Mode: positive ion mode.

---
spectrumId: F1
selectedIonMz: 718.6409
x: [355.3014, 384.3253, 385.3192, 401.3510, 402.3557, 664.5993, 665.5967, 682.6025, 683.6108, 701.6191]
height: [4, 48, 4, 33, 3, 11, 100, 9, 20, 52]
ion: [null, null, null, null, null, "C40H78N3O4+ loss of C4H6", "C44H77N2O2+ loss of 2 H2O + NH3", null, "C44H79N2O3+ loss of H2O + NH3", "C44H81N2O4+ loss of NH3"]
Annotation: C44H84N3O4+; most likely C44H80N2O4 as [M+NH4]+. No structure assigned. Retention time: 545 s.
Chance of each structure for C44H80N2O4 [M+NH4]+: CCCCCCC(O)CCCCCCCCCCC(=O)NCc1cccc(CNC(=O)CCCCCCCCCCC(O)CCCCCC)c1 30% | CCCCCCC(O)CCCCCCCCCCC(=O)NCc1ccc(CNC(=O)CCCCCCCCCCC(O)CCCCCC)cc1 8% | none of these 62%

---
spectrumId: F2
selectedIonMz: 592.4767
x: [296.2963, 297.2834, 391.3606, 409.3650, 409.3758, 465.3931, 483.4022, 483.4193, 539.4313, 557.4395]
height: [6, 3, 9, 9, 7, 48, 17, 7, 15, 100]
ion: ["C19H38NO+", null, null, null, null, "C29H53O4+", "C29H55O5+", null, "C32H59O6+ loss of 2 H2O + NH3", "C32H61O7+ loss of H2O + NH3"]
Annotation: Tentatively bis[(2S)-2,3-dihydroxypropyl] hexacosanedioate, O=C(CCCCCCCCCCCCCCCCCCCCCCCCC(=O)OCC(O)CO)OCC(O)CO or a related isomer (C32H62O8, [M+NH4]+). Retention time: 551 s.
Chance of each structure for C32H62O8 [M+NH4]+: bis[(2S)-2,3-dihydroxypropyl] hexacosanedioate, O=C(CCCCCCCCCCCCCCCCCCCCCCCCC(=O)OCC(O)CO)OCC(O)CO 50% | O=C(CCCCCCCCCCCCCCCCCCCCCCCCC(=O)OC(CO)CO)OC(CO)CO (in silico) 3% | none of these 47%

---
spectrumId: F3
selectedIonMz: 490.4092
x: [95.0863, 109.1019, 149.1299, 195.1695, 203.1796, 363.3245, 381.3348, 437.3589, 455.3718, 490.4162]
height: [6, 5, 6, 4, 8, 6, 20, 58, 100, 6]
ion: ["C7H11+", "C8H13+", null, null, "C15H23+", "C24H43O2+", "C24H45O3+", null, "C27H51O5+ loss of H2O + NH3", "C27H56NO6+ (precursor)"]
Annotation: A weak lead: MG 24:1;O2, C27H52O6, [M+NH4]+. Retention time: 543 s.

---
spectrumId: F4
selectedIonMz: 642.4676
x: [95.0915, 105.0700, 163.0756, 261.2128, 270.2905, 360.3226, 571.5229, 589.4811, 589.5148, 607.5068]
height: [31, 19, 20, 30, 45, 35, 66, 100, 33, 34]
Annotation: No annotation. Retention time: 542 s.

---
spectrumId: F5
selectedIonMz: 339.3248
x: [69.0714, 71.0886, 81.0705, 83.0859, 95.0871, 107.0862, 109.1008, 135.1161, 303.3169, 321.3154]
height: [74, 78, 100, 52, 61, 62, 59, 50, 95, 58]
ion: ["C5H9+", null, "C6H9+", "C6H11+", "C7H11+", "C8H11+", "C8H13+", "C10H15+", null, "C22H41O+ loss of H2O"]
Annotation: Tentatively 8-hydroxydocosanoic acid, CCCCCCCCCCCCCCC(O)CCCCCCC(=O)O or a related isomer (C22H44O3, [M+H-H2O]+). Likely class: Fatty Acyls. Retention time: 542 s.

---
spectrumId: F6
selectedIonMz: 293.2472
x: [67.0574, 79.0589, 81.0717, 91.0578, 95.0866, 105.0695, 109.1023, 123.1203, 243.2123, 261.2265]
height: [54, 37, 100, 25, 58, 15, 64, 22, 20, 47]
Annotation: Best ion formula, uncertain: C19H33O2+. This scan alone may not settle the call. Some main peaks are unassigned, so the spectrum may be mixed. Retention time: 541 s.

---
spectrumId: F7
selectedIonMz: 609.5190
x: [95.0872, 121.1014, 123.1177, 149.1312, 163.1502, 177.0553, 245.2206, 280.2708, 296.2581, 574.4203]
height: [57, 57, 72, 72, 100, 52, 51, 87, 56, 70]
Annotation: Low-mass fragments fit 123.1177 C9H15+, 121.1014 C9H13+, 95.0872 C7H11+. Retention time: 544 s.

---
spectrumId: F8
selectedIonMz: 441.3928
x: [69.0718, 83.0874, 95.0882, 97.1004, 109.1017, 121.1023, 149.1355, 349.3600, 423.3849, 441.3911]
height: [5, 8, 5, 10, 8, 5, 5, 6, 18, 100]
ion: [null, null, null, "C7H13+", "C8H13+", "C9H13+", null, null, "C27H51O3+ loss of H2O", "C27H53O4+ (precursor)"]
Annotation: A weak lead: MG 24:1, C27H52O4, [M+H]+. Retention time: 547 s.

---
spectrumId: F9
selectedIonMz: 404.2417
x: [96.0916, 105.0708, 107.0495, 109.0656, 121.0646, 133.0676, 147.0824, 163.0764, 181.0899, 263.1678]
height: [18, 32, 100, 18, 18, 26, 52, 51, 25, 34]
ion: [null, "C8H9+", "C7H7O+", "C7H9O+", "C8H9O+", null, null, "C10H11O2+", null, null]
Annotation: Best ion formula, uncertain: C23H34NO5+. This scan alone may not settle the call. Retention time: 542 s.

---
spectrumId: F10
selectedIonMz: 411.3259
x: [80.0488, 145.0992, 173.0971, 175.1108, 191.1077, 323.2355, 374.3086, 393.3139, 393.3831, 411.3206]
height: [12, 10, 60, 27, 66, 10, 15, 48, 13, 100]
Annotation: Precursor loses H2O to 393.3139. Tentative formulas, best first: C28H43O2+ (71% of fragment height); C23H43N2O4+ (75% of fragment height). If C28H43O2+: fragments: 393.3139 C28H41O+, 323.2355 C23H31O+, 191.1077 C12H15O2+, 175.1108 C12H15O+, 173.0971 C12H13O+. Retention time: 543 s.

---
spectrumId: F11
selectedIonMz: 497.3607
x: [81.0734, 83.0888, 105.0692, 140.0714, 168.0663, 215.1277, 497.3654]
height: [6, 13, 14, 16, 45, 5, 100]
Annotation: Ion formula C27H54KO5+; adduct and structure open. Another ion of the same compound would help confirm this. Retention time: 551 s.

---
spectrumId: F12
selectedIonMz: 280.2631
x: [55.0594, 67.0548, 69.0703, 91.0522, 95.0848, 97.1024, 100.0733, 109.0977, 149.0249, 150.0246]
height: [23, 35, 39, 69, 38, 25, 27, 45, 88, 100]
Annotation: Best ion formula, uncertain: C18H34NO+. This scan alone may not settle the call. Some main peaks are unassigned, so the spectrum may be mixed. Retention time: 542 s.

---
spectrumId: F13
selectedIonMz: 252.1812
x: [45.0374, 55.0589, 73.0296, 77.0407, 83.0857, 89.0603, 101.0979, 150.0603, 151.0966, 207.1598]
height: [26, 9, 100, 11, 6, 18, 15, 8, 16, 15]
ion: [null, null, "C3H5O2+", null, "C6H11+", "C4H9O2+", null, null, "C6H15O4+", "C10H23O4+ loss of CH3NO"]
Annotation: [M+NH4]+ of C11H22O5; best candidate, uncertain: 2-[2-(2-butoxyethoxy)ethoxy]ethyl formate, CCCCOCCOCCOCCOC=O. Retention time: 547 s.
Chance of each structure for C11H22O5 [M+NH4]+: 2-[2-(2-butoxyethoxy)ethoxy]ethyl formate, CCCCOCCOCCOCCOC=O 51% | none of these 49%

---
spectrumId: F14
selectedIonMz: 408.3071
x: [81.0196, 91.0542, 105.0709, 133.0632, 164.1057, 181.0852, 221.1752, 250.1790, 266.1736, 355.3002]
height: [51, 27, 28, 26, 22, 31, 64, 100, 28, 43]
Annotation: Low-mass fragments fit 105.0709 C8H9+. Retention time: 540 s.

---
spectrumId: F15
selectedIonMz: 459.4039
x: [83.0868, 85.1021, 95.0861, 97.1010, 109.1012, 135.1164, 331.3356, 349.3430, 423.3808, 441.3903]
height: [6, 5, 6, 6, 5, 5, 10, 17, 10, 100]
ion: ["C6H11+", "C6H13+", "C7H11+", "C7H13+", "C8H13+", "C10H15+", "C24H43+", null, "C27H51O3+ loss of 2 H2O", "C27H53O4+ loss of H2O"]
Annotation: Probably MG 24:0;O, C27H54O5, as [M+H]+. Retention time: 550 s.

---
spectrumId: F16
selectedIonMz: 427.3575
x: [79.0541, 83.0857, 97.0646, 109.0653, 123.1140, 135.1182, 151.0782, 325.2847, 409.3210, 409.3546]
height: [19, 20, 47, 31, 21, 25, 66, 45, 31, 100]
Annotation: Ion formula C29H47O2+; adduct and structure open. This scan alone may not settle the call. Retention time: 541 s.

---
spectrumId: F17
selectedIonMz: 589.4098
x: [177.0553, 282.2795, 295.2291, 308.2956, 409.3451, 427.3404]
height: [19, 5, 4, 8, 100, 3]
ion: ["C10H9O3+", null, null, null, "C29H45O+", null]
Annotation: Best ion formula, uncertain: C35H57O7+. This scan alone may not settle the call. Retention time: 547 s.
Chance of each structure for C35H56O7 [M+H]+: COc1cc(C=CC(=O)OCC2COC(=O)CCCCCCCCCCCCCCCCCCCCCO2)ccc1O 29% | none of these 71%

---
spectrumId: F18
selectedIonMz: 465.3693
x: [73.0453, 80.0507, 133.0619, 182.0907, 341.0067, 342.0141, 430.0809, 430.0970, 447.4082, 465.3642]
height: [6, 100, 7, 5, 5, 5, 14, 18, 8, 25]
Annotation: Low-mass fragments fit 80.0507 C5H6N+. Tentative formulas, best first: C27H49N2O4+ (52% of fragment height). Retention time: 540 s.

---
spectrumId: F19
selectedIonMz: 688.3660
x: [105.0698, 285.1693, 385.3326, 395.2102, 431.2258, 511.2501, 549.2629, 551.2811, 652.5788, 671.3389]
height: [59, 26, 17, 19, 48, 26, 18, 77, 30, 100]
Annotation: Precursor loses NH3 to 671.3389. Retention time: 542 s.

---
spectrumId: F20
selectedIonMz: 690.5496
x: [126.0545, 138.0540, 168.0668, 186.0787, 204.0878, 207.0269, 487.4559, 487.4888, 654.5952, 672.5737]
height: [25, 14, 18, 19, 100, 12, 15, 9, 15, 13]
ion: ["C6H8NO2+", "C7H8NO2+", "C8H10NO3+", null, "C8H14NO5+", null, null, null, null, null]
Annotation: Best ion formula, uncertain: C38H76NO9+. Another ion of the same compound would help confirm this. Retention time: 546 s.

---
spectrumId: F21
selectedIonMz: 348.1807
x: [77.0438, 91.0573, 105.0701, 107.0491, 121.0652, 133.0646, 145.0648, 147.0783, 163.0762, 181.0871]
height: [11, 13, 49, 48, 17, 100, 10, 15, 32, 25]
ion: [null, null, "C8H9+", "C7H7O+", "C8H9O+", "C9H9O+", "C10H9O+", null, "C10H11O2+", "C10H13O3+"]
Annotation: C19H26NO5+; most likely C19H22O5 as [M+NH4]+. No structure assigned. Retention time: 546 s.
Chance of each structure for C19H22O5 [M+NH4]+: OCC(O)COc1ccc(Cc2ccc(OCC3CO3)cc2)cc1 18% | OCC(O)COc1ccccc1Cc1ccccc1OCC1CO1 6% | OCC(O)COc1ccccc1Cc1ccc(OCC2CO2)cc1 5% | none of these 71%

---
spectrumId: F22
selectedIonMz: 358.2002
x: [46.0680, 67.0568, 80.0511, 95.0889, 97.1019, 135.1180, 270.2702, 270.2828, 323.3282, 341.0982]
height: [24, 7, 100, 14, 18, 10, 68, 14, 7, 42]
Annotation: Best ion formula, uncertain: C21H28NO4+. This scan alone may not settle the call. Retention time: 544 s.

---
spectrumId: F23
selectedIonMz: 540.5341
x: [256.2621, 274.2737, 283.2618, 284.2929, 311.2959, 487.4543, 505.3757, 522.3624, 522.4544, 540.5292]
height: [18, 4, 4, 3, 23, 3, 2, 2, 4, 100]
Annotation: Tentative formulas, best first: C34H70NO3+ (63% of fragment height). The first would be C34H69NO3 as [M+H]+. If C34H70NO3+: peaks explained: 311.2959 C20H39O2+, 284.2929 C18H38NO+, 283.2618 C18H35O2+, 274.2737 C16H36NO2+, 256.2621 C16H34NO+. Retention time: 553 s.

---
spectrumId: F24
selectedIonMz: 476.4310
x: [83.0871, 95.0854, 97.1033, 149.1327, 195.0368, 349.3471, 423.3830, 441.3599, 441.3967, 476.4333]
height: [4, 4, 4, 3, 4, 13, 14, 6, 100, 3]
ion: [null, null, null, null, null, "C24H45O+", "C27H51O3+ loss of 2 H2O + NH3", null, "C27H53O4+ loss of H2O + NH3", "C27H58NO5+ (precursor)"]
Annotation: Probably MG 24:0;O, C27H54O5, as [M+NH4]+. Retention time: 546 s.

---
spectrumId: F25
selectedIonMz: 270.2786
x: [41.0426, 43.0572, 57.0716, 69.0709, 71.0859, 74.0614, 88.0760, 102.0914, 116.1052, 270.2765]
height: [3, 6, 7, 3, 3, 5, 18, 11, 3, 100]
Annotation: Low-mass fragments fit 88.0760 C4H10NO+, 74.0614 C3H8NO+, 71.0859 C5H11+, 69.0709 C5H9+, 57.0716 C4H9+. Retention time: 542 s.

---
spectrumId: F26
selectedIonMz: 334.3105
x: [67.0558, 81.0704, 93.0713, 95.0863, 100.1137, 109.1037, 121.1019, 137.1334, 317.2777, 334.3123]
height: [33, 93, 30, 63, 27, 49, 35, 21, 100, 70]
ion: ["C5H7+", "C6H9+", "C7H9+", "C7H11+", "C6H14N+", null, "C9H13+", "C10H17+", null, "C22H40NO+ (precursor)"]
Annotation: Ion formula C22H40NO+; adduct and structure open. Retention time: 544 s.

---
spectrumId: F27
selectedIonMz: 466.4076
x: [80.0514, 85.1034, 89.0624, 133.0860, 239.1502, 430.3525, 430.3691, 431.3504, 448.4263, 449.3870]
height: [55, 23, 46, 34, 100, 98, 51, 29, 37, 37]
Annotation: Best ion formula, uncertain: C25H56NO6+. This scan alone may not settle the call. Retention time: 541 s.

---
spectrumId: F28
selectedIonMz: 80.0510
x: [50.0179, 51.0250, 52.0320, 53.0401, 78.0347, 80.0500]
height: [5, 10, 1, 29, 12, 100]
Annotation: Precursor loses HCN to 53.0401. Low-mass fragments fit 78.0347 C5H4N+, 53.0401 C4H5+. Retention time: 543 s.

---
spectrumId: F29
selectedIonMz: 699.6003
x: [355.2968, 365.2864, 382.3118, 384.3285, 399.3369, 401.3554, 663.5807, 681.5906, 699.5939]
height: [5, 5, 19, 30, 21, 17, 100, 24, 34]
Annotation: Precursor loses H2O to 681.5906, 2 H2O to 663.5807. Tentative formulas, best first: C44H79N2O4+ (93% of fragment height). Retention time: 544 s.

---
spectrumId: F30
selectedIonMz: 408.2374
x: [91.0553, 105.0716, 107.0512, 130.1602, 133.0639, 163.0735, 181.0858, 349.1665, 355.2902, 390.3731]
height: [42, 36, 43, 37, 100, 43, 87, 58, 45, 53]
ion: ["C7H7+", "C8H9+", null, "C8H20N+", "C9H9O+", null, "C10H13O3+", "C19H25O6+ loss of C3H9N", null, null]
Annotation: Best ion formula, uncertain: C22H34NO6+. Retention time: 548 s.

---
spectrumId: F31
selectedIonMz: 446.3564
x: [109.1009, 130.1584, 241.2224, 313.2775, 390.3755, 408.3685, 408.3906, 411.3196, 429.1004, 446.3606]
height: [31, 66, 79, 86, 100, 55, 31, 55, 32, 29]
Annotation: Precursor loses H2O + NH3 to 411.3196. Low-mass fragments fit 130.1584 C8H20N+. Retention time: 540 s.

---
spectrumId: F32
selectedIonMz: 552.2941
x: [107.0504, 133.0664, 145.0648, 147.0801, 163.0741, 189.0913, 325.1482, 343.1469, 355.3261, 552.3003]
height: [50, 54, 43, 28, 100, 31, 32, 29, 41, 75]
ion: ["C7H7O+", "C9H9O+", "C10H9O+", "C10H11O+", "C10H11O2+", "C12H13O2+", null, null, null, "C32H42NO7+ (precursor)"]
Annotation: Best ion formula, uncertain: C32H42NO7+. Retention time: 549 s.

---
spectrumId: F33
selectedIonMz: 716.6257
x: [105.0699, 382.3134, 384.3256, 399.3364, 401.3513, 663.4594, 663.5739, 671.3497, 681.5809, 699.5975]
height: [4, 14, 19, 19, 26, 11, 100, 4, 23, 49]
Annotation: Precursor loses NH3 to 699.5975. Tentative formulas, best first: C45H82NO5+ (87% of fragment height). Retention time: 542 s.

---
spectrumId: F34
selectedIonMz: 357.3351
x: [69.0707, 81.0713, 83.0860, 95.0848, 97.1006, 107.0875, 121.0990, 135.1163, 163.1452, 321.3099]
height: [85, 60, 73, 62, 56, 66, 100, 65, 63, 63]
ion: ["C5H9+", "C6H9+", "C6H11+", "C7H11+", "C7H13+", null, null, "C10H15+", null, null]
Annotation: C22H45O3+; most likely C22H44O3 as [M+H]+. No structure assigned. Likely class: Fatty Acyls. Retention time: 542 s.

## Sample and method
Source given for the study: unidentified soil organisms
Mass spectrometer: TripleTOF 5600
Run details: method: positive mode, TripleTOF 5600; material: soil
Data set: Nitrogen deposition soil samples
Repository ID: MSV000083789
